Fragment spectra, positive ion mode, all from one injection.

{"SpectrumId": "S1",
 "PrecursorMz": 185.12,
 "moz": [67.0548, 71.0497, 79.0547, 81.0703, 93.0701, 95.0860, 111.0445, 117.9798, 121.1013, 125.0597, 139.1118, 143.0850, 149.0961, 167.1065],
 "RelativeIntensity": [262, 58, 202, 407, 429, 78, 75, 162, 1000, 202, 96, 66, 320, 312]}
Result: Unassigned. Eluted at 140 s.

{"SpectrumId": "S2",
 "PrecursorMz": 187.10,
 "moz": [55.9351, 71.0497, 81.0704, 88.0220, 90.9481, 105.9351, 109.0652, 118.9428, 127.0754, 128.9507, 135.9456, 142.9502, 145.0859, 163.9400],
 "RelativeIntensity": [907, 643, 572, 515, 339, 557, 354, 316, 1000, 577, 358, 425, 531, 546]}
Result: Low-mass fragments fit 81.0704 C6H9+. Eluted at 141 s.

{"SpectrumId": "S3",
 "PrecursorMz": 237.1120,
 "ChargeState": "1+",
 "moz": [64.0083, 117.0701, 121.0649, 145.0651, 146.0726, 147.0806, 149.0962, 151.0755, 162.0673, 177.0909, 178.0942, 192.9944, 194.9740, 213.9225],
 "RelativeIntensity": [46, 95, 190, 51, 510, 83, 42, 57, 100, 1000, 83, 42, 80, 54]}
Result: Low-mass fragments fit 117.0701 C9H9+. Eluted at 150 s.

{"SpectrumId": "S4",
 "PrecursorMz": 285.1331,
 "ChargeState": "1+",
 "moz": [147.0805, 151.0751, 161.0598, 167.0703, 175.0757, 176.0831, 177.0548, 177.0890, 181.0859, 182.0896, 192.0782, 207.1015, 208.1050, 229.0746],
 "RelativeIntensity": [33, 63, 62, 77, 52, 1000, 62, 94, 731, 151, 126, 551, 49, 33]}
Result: Unassigned. Eluted at 157 s.

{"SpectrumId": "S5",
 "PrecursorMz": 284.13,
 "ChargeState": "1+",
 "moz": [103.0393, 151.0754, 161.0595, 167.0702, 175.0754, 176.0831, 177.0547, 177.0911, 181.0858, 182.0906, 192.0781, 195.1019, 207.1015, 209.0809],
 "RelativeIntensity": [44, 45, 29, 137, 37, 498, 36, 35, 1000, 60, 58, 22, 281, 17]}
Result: No annotation. Eluted at 158 s.

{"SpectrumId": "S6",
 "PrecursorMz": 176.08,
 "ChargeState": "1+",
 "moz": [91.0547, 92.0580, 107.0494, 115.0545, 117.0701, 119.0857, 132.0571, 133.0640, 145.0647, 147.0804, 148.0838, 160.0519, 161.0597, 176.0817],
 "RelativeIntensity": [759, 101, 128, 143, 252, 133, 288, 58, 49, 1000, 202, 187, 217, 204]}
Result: Ion C11H11O2+, likely [M+H-H2O]+ of C11H12O3; structure open. The selected precursor is its M+1 isotope peak. Estimated probability 0.78. Eluted at 158 s.

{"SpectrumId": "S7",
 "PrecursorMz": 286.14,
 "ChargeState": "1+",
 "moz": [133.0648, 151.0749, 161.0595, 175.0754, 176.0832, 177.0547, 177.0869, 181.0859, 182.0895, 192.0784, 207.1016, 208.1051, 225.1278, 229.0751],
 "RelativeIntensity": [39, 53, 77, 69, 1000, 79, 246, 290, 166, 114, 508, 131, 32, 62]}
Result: Not annotated. Eluted at 158 s.

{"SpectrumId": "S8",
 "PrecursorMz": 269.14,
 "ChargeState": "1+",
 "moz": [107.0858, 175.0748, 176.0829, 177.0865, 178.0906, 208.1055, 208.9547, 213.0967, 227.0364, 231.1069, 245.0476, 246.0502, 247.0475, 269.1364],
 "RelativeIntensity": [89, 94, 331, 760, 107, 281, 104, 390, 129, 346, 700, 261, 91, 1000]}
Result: Low-mass fragments fit 107.0858 C8H11+. Eluted at 159 s.

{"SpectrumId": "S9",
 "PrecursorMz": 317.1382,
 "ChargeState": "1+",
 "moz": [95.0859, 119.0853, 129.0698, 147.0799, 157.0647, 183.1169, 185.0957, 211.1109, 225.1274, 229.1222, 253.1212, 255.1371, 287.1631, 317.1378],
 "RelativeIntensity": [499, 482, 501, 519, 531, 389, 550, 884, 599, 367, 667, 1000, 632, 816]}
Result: Low-mass fragments fit 129.0698 C10H9+, 119.0853 C9H11+, 95.0859 C7H11+. Eluted at 168 s.

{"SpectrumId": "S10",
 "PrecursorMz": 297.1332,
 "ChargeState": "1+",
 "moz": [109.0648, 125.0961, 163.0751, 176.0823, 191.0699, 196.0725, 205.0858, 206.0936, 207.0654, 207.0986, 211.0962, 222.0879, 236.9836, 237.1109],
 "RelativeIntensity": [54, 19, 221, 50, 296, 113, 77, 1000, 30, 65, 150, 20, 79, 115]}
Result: No annotation. Eluted at 178 s.

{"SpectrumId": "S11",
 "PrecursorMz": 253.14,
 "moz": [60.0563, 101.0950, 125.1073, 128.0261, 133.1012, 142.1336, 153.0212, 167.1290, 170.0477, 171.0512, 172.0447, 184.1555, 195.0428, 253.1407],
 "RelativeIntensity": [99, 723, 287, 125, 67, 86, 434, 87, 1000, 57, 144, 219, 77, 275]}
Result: Low-mass fragments fit 167.1290 C8H15N4+, 142.1336 C7H16N3+. Eluted at 179 s.

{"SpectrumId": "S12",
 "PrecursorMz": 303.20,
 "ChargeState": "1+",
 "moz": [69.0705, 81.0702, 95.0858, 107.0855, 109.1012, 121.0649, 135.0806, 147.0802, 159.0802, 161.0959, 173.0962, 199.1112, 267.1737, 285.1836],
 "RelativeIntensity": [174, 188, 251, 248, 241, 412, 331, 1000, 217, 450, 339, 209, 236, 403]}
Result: Low-mass fragments fit 109.1012 C8H13+, 95.0858 C7H11+, 81.0702 C6H9+, 69.0705 C5H9+. Eluted at 179 s.

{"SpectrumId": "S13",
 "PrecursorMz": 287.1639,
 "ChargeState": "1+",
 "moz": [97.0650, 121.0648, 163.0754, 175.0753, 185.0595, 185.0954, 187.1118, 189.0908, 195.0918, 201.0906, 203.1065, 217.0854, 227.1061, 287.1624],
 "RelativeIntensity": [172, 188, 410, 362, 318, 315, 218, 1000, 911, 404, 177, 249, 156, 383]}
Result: Not annotated. Eluted at 180 s.

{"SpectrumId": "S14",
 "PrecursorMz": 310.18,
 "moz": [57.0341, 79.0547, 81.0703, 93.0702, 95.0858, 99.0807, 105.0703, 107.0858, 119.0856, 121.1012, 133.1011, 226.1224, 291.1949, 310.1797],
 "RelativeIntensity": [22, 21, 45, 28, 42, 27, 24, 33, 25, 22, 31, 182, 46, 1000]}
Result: Low-mass fragments fit 133.1011 C10H13+, 119.0856 C9H11+, 107.0858 C8H11+, 105.0703 C8H9+, 95.0858 C7H11+, 93.0702 C7H9+, 81.0703 C6H9+, 79.0547 C6H7+, 57.0341 C3H5O+. Eluted at 185 s.

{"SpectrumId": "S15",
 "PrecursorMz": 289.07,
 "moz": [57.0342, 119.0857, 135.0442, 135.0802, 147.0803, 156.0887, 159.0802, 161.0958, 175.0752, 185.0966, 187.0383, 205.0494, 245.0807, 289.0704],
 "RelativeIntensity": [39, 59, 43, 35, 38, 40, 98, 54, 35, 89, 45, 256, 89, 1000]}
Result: Low-mass fragments fit 119.0857 C9H11+, 57.0342 C3H5O+. Eluted at 193 s.

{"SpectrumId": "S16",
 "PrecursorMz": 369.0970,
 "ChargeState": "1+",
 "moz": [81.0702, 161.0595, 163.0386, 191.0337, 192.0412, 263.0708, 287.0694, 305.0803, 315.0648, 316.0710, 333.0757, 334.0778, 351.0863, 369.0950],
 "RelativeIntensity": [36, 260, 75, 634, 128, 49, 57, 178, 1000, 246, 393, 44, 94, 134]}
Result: No confident match or formula. Eluted at 198 s.

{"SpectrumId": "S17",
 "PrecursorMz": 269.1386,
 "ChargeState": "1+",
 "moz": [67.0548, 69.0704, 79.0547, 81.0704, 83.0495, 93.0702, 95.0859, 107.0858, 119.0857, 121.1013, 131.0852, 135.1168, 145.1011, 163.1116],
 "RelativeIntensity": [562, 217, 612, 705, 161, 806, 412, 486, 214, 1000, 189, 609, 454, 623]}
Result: Low-mass fragments fit 145.1011 C11H13+, 135.1168 C10H15+, 131.0852 C10H11+, 119.0857 C9H11+, 107.0858 C8H11+, 95.0859 C7H11+, 93.0702 C7H9+, 81.0704 C6H9+, 79.0547 C6H7+, 69.0704 C5H9+, 67.0548 C5H7+. Eluted at 198 s.

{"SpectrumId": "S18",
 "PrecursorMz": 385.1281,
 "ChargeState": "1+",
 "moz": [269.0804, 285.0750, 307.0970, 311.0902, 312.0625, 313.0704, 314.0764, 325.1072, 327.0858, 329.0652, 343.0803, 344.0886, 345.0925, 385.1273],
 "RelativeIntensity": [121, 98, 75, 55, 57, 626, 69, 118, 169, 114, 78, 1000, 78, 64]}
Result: Unknown. Eluted at 206 s.

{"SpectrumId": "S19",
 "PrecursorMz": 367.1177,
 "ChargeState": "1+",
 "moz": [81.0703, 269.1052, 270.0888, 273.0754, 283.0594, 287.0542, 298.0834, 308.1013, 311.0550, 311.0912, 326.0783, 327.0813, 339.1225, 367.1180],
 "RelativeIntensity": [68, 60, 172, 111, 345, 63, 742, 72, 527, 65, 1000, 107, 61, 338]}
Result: Low-mass fragments fit 81.0703 C6H9+. Eluted at 207 s.

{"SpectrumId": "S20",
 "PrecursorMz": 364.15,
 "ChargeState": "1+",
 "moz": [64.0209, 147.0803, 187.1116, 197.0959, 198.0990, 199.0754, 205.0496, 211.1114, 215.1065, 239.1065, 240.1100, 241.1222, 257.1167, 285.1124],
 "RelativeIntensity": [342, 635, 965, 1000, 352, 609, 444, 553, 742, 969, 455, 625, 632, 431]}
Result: Unassigned. Eluted at 208 s.

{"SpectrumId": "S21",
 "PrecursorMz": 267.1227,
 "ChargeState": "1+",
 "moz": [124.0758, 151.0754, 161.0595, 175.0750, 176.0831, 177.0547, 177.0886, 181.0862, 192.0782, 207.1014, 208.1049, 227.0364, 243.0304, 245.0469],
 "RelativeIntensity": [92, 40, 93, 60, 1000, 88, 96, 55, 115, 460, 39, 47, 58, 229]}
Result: No annotation. Eluted at 218 s.

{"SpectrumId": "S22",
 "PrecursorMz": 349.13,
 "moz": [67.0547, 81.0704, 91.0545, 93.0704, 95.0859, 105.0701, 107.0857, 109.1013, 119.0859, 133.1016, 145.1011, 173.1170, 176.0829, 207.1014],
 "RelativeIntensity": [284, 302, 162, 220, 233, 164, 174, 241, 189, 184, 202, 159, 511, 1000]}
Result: Low-mass fragments fit 145.1011 C11H13+, 133.1016 C10H13+, 119.0859 C9H11+, 109.1013 C8H13+, 107.0857 C8H11+, 105.0701 C8H9+, 95.0859 C7H11+, 93.0704 C7H9+, 91.0545 C7H7+, 81.0704 C6H9+, 67.0547 C5H7+. Often a marker: 91.0545 (benzyl or tropylium); isomers are possible. Eluted at 218 s.

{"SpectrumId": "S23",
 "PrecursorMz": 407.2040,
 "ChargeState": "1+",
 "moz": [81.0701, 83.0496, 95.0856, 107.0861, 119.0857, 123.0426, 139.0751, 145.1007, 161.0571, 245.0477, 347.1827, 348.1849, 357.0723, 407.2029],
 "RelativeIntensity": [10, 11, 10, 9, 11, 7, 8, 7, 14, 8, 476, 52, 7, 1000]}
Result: Unassigned. Eluted at 219 s.

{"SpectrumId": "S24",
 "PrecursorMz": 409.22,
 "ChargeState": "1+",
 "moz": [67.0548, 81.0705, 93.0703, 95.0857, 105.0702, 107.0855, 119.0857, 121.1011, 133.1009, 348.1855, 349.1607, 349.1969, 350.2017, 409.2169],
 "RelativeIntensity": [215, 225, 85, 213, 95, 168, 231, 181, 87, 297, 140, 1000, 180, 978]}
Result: Low-mass fragments fit 133.1009 C10H13+, 119.0857 C9H11+, 107.0855 C8H11+, 105.0702 C8H9+, 95.0857 C7H11+, 93.0703 C7H9+, 81.0705 C6H9+, 67.0548 C5H7+. Eluted at 220 s.

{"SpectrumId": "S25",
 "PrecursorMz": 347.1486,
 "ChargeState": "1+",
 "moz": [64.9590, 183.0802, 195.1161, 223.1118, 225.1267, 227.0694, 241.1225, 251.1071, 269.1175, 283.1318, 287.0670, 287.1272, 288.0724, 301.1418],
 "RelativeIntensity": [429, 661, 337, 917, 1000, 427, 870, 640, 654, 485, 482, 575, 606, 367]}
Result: Unassigned. Eluted at 224 s.

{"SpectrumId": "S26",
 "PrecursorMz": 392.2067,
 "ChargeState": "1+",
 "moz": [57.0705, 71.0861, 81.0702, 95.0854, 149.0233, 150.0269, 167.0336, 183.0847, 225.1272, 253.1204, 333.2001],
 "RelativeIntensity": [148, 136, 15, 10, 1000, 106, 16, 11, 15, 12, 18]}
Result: Low-mass fragments fit 71.0861 C5H11+, 57.0705 C4H9+. Eluted at 227 s.

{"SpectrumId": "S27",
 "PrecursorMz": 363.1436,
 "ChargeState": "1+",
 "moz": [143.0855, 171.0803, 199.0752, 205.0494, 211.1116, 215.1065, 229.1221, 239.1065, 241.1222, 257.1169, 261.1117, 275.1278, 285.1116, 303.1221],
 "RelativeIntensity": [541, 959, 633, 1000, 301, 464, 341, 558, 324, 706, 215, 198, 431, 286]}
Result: Low-mass fragments fit 143.0855 C11H11+. Eluted at 230 s.

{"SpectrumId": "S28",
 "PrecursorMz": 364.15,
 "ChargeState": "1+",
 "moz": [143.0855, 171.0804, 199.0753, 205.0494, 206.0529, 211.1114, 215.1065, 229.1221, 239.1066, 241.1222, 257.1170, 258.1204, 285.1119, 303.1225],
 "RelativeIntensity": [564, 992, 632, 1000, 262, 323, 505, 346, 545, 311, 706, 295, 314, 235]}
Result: Ion formula probably C19H23O7+. The selected precursor is its M+1 isotope peak. Estimated probability 0.57. Eluted at 230 s.

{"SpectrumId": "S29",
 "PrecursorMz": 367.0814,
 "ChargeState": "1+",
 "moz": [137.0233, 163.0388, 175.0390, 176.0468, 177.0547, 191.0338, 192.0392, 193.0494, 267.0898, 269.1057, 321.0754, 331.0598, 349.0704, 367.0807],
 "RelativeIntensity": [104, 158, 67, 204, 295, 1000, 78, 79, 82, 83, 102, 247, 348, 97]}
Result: No annotation. Eluted at 231 s.

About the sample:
Organism: Euphorbiaceae
MS platform: Q-Exactive Plus
Preparation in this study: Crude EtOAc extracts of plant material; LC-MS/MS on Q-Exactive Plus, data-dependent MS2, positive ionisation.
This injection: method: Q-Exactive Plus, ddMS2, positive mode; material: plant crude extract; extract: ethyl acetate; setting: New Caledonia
Project: New Caledonian Euphorbiaceae part2
Accession: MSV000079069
